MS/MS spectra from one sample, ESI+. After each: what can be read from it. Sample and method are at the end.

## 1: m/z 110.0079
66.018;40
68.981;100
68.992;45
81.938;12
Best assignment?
Best ion formula, uncertain: CH4NO5+. Much of the strong signal is not assigned to this ion. Eluted at 14 s.

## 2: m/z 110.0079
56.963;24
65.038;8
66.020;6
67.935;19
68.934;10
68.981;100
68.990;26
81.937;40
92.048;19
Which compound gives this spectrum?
Reads as inorganic or metal-containing ion. A better scan would help confirm this. Eluted at 14 s.

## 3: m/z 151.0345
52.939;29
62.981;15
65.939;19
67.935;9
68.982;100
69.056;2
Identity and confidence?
Reads as inorganic or metal-containing ion. A better scan would help confirm this. Eluted at 14 s.

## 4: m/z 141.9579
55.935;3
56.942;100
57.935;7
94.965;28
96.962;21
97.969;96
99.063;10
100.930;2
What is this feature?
Reads as inorganic or metal-containing ion. Eluted at 15 s.

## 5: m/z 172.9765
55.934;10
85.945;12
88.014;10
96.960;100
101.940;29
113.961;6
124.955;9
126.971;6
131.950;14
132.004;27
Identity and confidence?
Reads as inorganic or metal-containing ion. Eluted at 15 s.

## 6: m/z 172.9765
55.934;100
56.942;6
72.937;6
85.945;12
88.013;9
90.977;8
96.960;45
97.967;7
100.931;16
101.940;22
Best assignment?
Reads as inorganic or metal-containing ion. Eluted at 15 s.

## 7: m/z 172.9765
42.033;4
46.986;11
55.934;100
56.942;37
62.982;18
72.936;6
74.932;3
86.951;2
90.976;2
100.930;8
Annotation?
Reads as inorganic or metal-containing ion. Eluted at 15 s.

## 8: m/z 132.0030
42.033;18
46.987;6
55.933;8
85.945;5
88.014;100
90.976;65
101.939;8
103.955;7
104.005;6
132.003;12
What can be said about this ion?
Reads as inorganic or metal-containing ion. A better scan would help confirm this. Eluted at 16 s.

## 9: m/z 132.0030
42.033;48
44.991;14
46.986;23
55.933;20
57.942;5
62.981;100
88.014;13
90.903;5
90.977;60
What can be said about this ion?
Reads as inorganic or metal-containing ion. Eluted at 16 s.

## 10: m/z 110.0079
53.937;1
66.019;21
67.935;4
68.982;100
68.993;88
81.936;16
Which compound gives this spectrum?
Best ion formula, uncertain: CH4NO5+. Much of the strong signal is not assigned to this ion. Eluted at 16 s.

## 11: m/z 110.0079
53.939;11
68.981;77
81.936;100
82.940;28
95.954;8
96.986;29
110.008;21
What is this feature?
Reads as inorganic or metal-containing ion. Eluted at 16 s.

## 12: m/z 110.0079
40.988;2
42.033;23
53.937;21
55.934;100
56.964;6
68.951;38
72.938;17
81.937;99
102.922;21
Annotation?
Reads as inorganic or metal-containing ion. Eluted at 16 s.

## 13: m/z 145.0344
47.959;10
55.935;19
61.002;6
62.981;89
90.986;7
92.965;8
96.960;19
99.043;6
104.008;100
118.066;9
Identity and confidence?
Reads as inorganic or metal-containing ion. A better scan would help confirm this. Eluted at 17 s.

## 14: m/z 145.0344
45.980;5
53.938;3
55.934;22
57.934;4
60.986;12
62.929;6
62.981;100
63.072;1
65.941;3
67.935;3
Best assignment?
Reads as inorganic or metal-containing ion. Eluted at 17 s.

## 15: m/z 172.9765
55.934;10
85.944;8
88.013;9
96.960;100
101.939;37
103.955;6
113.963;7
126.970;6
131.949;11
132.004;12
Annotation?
Reads as inorganic or metal-containing ion. Eluted at 17 s.

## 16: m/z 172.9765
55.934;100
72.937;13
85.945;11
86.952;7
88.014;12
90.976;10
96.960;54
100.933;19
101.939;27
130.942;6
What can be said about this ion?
Reads as inorganic or metal-containing ion. Eluted at 17 s.

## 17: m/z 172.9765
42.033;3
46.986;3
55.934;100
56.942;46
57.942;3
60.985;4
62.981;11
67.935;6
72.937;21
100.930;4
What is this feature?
Reads as inorganic or metal-containing ion. Eluted at 18 s.

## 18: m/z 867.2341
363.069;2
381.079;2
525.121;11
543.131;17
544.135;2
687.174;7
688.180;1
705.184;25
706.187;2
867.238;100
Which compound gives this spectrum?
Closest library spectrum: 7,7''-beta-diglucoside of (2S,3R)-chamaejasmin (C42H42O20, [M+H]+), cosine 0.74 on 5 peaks; too weak to name it. Formula: undetermined. Neutral losses: C6H10O5 to 705.184, C6H12O6 to 687.174, C12H20O10 to 543.131. Eluted at 24 s.

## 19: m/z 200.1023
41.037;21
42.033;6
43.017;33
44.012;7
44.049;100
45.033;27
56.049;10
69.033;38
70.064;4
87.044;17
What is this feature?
Best ion formula, uncertain: C8H14N3O3+. A better scan would help confirm this. Eluted at 25 s.
Peak assignments: 87.044 = C4H7O2+; 69.033 = C4H5O+; 56.049 = C3H6N+; 45.033 = C2H5O+; 44.049 = C2H6N+; 44.012 = CH2NO+; 43.017 = C2H3O+; 42.033 = C2H4N+; 41.037 = C3H5+

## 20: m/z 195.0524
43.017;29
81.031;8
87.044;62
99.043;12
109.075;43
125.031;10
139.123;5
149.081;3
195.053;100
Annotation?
C7H12KN2O2+; most likely C7H12N2O2 as [M+K]+. No structure assigned. Another ion of the same compound would help confirm this. Eluted at 27 s.
Peak assignments: 195.053 = C7H12KN2O2+ (precursor); 109.075 = C6H9N2+; 99.043 = C5H7O2+; 87.044 = C4H7O2+; 81.031 = C5H5O+; 43.017 = C2H3O+

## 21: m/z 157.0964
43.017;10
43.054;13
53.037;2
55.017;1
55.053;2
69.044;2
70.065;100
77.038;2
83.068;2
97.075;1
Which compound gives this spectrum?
C7H13N2O2+; most likely C7H12N2O2 as [M+H]+. No structure assigned. Eluted at 27 s.
Peak assignments: 70.065 = C4H8N+; 43.054 = C3H7+; 43.017 = C2H3O+
Candidates for C7H12N2O2 [M+H]+, with the chance of each: CC(=O)NC1CCCNC1=O: 0.07; 1-acetylpyrrolidine-2-carboxamide, CC(=O)N1CCCC1C(N)=O: 0.04; something else: 0.89

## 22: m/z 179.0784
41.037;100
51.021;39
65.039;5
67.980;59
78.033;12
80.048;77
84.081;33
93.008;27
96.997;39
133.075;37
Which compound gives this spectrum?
C7H12N2NaO2+; most likely C7H12N2O2 as [M+Na]+. No structure assigned. Another ion of the same compound would help confirm this. Eluted at 28 s.
Peak assignments: 133.075 = C6H10N2Na+; 84.081 = C5H10N+; 65.039 = C5H5+; 41.037 = C3H5+

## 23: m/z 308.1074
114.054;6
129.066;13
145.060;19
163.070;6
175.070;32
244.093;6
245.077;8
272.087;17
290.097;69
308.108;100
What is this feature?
[M+H]+ of C10H17N3O8, probably Aspergillomarasmine A, NC(CNC(CNC(CC(=O)O)C(=O)O)C(=O)O)C(=O)O. Class: Carboxylic acids and derivatives. Eluted at 28 s.
Peak assignments: 308.108 = C10H18N3O8+ (precursor); 290.097 = C10H16N3O7+; 272.087 = C10H14N3O6+; 245.077 = C9H13N2O6+; 244.093 = C9H14N3O5+; 175.070 = C6H11N2O4+ from *CC(NCC(N)C(=O)O)C(=O)O; 163.070 = C5H11N2O4+ from *C(NCC(N)C(=O)O)C(=O)O; 145.060 = C5H9N2O3+; 129.066 = C5H9N2O2+; 114.054 = C5H8NO2+
Candidates for C10H17N3O8 [M+H]+, with the chance of each: Aspergillomarasmine A, NC(CNC(CNC(CC(=O)O)C(=O)O)C(=O)O)C(=O)O: 0.72; something else: 0.28

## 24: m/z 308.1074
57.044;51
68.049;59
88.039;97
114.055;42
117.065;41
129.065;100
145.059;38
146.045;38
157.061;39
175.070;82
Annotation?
Tentatively Aspergillomarasmine A, NC(CNC(CNC(CC(=O)O)C(=O)O)C(=O)O)C(=O)O (C10H17N3O8, [M+H]+). Class: Carboxylic acids and derivatives. Eluted at 28 s.
Peak assignments: 175.070 = C6H11N2O4+; 157.061 = C6H9N2O3+; 146.045 = C5H8NO4+; 145.059 = C5H9N2O3+; 129.065 = C5H9N2O2+; 117.065 = C4H9N2O2+; 114.055 = C5H8NO2+; 88.039 = C3H6NO2+; 68.049 = C4H6N+; 57.044 = C2H5N2+
Candidates for C10H17N3O8 [M+H]+, with the chance of each: Aspergillomarasmine A, NC(CNC(CNC(CC(=O)O)C(=O)O)C(=O)O)C(=O)O: 0.58; NC(CN(CC(=O)O)CC(=O)O)N(CC(=O)O)CC(=O)O: 0.04; something else: 0.38

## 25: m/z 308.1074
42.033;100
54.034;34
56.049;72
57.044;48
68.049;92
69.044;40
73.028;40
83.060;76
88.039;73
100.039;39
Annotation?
C10H18N3O8+; most likely C10H17N3O8 as [M+H]+. No structure assigned. Class: Carboxylic acids and derivatives. Eluted at 29 s.
Peak assignments: 100.039 = C4H6NO2+; 88.039 = C3H6NO2+; 83.060 = C4H7N2+; 73.028 = C3H5O2+; 69.044 = C3H5N2+; 68.049 = C4H6N+; 57.044 = C2H5N2+; 56.049 = C3H6N+; 54.034 = C3H4N+; 42.033 = C2H4N+
Candidates for C10H17N3O8 [M+H]+, with the chance of each: Aspergillomarasmine A, NC(CNC(CNC(CC(=O)O)C(=O)O)C(=O)O)C(=O)O: 0.44; NC(CNCC(N)C(C(=O)O)C(=O)O)C(C(=O)O)C(=O)O: 0.04; something else: 0.52

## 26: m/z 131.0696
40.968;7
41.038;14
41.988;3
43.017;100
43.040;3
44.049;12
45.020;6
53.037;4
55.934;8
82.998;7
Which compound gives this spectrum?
Tentatively Mevalolactone, CC1(O)CCOC(=O)C1 (C6H10O3, [M+H]+). A better scan would help confirm this. Eluted at 30 s.
Peak assignments: 43.017 = C2H3O+; 41.038 = C3H5+
Candidates for C6H10O3 [M+H]+, with the chance of each: Mevalolactone, CC1(O)CCOC(=O)C1: 0.59; 4-Acetylbutyric acid, CC(=O)CCCC(=O)O: 0.03; 3-Oxobutyl acetate, CC(=O)CCOC(C)=O: 0.03; something else: 0.35

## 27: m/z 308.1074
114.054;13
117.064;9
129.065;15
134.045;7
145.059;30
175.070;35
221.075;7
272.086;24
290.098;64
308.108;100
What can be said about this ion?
[M+H]+ of C10H17N3O8, probably Aspergillomarasmine A, NC(CNC(CNC(CC(=O)O)C(=O)O)C(=O)O)C(=O)O. Class: Carboxylic acids and derivatives. Eluted at 30 s.
Peak assignments: 308.108 = C10H18N3O8+ (precursor); 290.098 = C10H16N3O7+; 272.086 = C10H14N3O6+; 221.075 = C7H13N2O6+ from *NC(CNC(CC(=O)O)C(=O)O)C(=O)O; 175.070 = C6H11N2O4+ from *CC(NCC(N)C(=O)O)C(=O)O; 145.059 = C5H9N2O3+; 134.045 = C4H8NO4+ from *NC(CC(=O)O)C(=O)O; 129.065 = C5H9N2O2+; 117.064 = C4H9N2O2+; 114.054 = C5H8NO2+
Candidates for C10H17N3O8 [M+H]+, with the chance of each: Aspergillomarasmine A, NC(CNC(CNC(CC(=O)O)C(=O)O)C(=O)O)C(=O)O: 0.72; something else: 0.28

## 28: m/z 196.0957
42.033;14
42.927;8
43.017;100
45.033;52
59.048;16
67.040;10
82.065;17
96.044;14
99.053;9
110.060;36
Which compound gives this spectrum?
C10H14NO3+; most likely C10H13NO3 as [M+H]+. No structure assigned. Eluted at 31 s.
Peak assignments: 110.060 = C6H8NO+; 96.044 = C5H6NO+; 82.065 = C5H8N+; 59.048 = C3H7O+; 45.033 = C2H5O+; 43.017 = C2H3O+; 42.033 = C2H4N+

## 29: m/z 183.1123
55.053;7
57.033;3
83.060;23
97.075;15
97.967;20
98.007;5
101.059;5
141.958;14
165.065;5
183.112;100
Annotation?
Best ion formula, uncertain: C9H15N2O2+. Eluted at 32 s.
Peak assignments: 183.112 = C9H15N2O2+ (precursor); 101.059 = C5H9O2+; 97.075 = C5H9N2+; 83.060 = C4H7N2+; 57.033 = C3H5O+; 55.053 = C4H7+

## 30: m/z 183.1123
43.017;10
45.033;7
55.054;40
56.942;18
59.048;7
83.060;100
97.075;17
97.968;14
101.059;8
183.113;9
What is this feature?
Best ion formula, uncertain: C9H15N2O2+. Eluted at 32 s.
Peak assignments: 183.113 = C9H15N2O2+ (precursor); 101.059 = C5H9O2+; 97.075 = C5H9N2+; 83.060 = C4H7N2+; 59.048 = C3H7O+; 55.054 = C4H7+; 45.033 = C2H5O+; 43.017 = C2H3O+

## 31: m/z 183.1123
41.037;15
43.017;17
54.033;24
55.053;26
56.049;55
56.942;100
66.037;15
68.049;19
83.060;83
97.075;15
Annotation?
Best ion formula, uncertain: C9H15N2O2+. Eluted at 32 s.
Peak assignments: 97.075 = C5H9N2+; 83.060 = C4H7N2+; 68.049 = C4H6N+; 56.049 = C3H6N+; 55.053 = C4H7+; 54.033 = C3H4N+; 43.017 = C2H3O+; 41.037 = C3H5+

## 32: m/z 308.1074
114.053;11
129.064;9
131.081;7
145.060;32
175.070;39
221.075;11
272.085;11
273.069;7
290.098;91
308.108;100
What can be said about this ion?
[M+H]+ of C10H17N3O8, probably Aspergillomarasmine A, NC(CNC(CNC(CC(=O)O)C(=O)O)C(=O)O)C(=O)O. Class: Carboxylic acids and derivatives. Eluted at 32 s.
Peak assignments: 308.108 = C10H18N3O8+ (precursor); 290.098 = C10H16N3O7+; 273.069 = C10H13N2O7+; 272.085 = C10H14N3O6+; 221.075 = C7H13N2O6+ from *NC(CNC(CC(=O)O)C(=O)O)C(=O)O; 175.070 = C6H11N2O4+ from *CC(NCC(N)C(=O)O)C(=O)O; 145.060 = C5H9N2O3+; 131.081 = C5H11N2O2+; 129.064 = C5H9N2O2+; 114.053 = C5H8NO2+
Candidates for C10H17N3O8 [M+H]+, with the chance of each: Aspergillomarasmine A, NC(CNC(CNC(CC(=O)O)C(=O)O)C(=O)O)C(=O)O: 0.71; something else: 0.29

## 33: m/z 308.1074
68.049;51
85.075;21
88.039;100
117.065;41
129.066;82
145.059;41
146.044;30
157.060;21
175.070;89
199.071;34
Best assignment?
Tentatively Aspergillomarasmine A, NC(CNC(CNC(CC(=O)O)C(=O)O)C(=O)O)C(=O)O (C10H17N3O8, [M+H]+). Eluted at 32 s.
Peak assignments: 199.071 = C8H11N2O4+; 175.070 = C6H11N2O4+; 157.060 = C6H9N2O3+; 146.044 = C5H8NO4+; 145.059 = C5H9N2O3+; 129.066 = C5H9N2O2+; 117.065 = C4H9N2O2+; 88.039 = C3H6NO2+; 85.075 = C4H9N2+; 68.049 = C4H6N+
Candidates for C10H17N3O8 [M+H]+, with the chance of each: Aspergillomarasmine A, NC(CNC(CNC(CC(=O)O)C(=O)O)C(=O)O)C(=O)O: 0.59; NC(CN(CC(=O)O)CC(=O)O)N(CC(=O)O)CC(=O)O: 0.04; something else: 0.37

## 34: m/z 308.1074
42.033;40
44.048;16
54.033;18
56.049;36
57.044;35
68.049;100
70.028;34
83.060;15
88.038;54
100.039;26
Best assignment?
C10H18N3O8+; most likely C10H17N3O8 as [M+H]+. No structure assigned. Class: Carboxylic acids and derivatives. Eluted at 33 s.
Peak assignments: 100.039 = C4H6NO2+; 88.038 = C3H6NO2+; 83.060 = C4H7N2+; 70.028 = C3H4NO+; 68.049 = C4H6N+; 57.044 = C2H5N2+; 56.049 = C3H6N+; 54.033 = C3H4N+; 44.048 = C2H6N+; 42.033 = C2H4N+
Candidates for C10H17N3O8 [M+H]+, with the chance of each: Aspergillomarasmine A, NC(CNC(CNC(CC(=O)O)C(=O)O)C(=O)O)C(=O)O: 0.44; NC(CNCC(N)C(C(=O)O)C(=O)O)C(C(=O)O)C(=O)O: 0.04; something else: 0.52

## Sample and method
Organism: Penicillium atrosanguineum
Instrument: 6545 Q-TOF LC/MS
Sample metadata: genotype: wild type; time: 11 days; extract: methanol 1:1; medium: YES; strain: 34669
Project: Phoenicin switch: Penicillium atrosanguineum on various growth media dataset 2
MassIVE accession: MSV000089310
